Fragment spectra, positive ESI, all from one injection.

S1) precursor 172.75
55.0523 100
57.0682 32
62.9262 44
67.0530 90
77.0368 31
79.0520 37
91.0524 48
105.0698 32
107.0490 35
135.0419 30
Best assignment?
No confident match or formula. Retention time: 966 s.

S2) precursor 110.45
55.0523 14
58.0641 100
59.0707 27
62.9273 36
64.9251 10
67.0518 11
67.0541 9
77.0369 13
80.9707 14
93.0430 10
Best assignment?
No annotation. Retention time: 968 s.

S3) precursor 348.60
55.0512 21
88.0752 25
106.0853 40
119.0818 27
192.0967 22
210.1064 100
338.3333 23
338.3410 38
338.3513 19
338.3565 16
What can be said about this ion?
Fragments with one fitting formula: 119.0818 C4H11N2O2+. Retention time: 966 s.

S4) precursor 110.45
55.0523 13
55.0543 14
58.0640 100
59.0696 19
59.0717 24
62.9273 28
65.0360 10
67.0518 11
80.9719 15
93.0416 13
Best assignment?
No annotation. Retention time: 967 s.

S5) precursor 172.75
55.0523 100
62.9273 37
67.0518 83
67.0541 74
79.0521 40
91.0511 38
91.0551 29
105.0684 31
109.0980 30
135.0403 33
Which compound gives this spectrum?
Not annotated. Retention time: 968 s.

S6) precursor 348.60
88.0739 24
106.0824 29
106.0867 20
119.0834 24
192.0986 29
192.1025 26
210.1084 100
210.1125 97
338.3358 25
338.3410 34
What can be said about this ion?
Fragments with one fitting formula: 106.0867 C4H12NO2+. Retention time: 965 s.

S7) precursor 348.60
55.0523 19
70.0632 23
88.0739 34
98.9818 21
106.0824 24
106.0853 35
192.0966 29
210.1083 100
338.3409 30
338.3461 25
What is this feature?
Not annotated. Retention time: 967 s.

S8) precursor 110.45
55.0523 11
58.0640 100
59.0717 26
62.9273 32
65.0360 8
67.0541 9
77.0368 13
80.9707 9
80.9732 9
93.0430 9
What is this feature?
No annotation. Retention time: 965 s.

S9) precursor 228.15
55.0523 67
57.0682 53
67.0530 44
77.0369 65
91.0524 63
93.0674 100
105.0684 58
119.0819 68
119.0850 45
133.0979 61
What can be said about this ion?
No annotation. Retention time: 968 s.

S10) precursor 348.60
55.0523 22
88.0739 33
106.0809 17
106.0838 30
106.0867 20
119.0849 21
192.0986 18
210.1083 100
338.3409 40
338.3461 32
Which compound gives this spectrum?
Fragments with one fitting formula: 106.0867 C4H12NO2+. Retention time: 967 s.

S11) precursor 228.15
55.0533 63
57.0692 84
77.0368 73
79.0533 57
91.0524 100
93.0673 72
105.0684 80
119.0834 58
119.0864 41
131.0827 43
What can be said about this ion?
Unknown. Retention time: 966 s.

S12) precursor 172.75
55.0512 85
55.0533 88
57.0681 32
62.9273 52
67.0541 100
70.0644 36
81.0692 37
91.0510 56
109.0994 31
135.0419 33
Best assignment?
Unknown. Retention time: 967 s.

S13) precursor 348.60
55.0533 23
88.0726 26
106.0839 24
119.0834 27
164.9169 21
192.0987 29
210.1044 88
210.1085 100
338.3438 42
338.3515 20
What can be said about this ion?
No annotation. Retention time: 968 s.

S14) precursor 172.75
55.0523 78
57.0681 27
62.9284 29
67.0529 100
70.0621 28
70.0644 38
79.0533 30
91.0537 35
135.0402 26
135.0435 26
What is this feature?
No annotation. Retention time: 966 s.

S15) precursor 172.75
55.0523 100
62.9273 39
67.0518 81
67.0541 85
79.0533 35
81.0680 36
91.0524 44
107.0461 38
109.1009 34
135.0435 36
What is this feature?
Unknown. Retention time: 965 s.

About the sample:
Organism listed for the study: Water
Method: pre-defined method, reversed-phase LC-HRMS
Material: river water passive sampler extract
Tags: Network
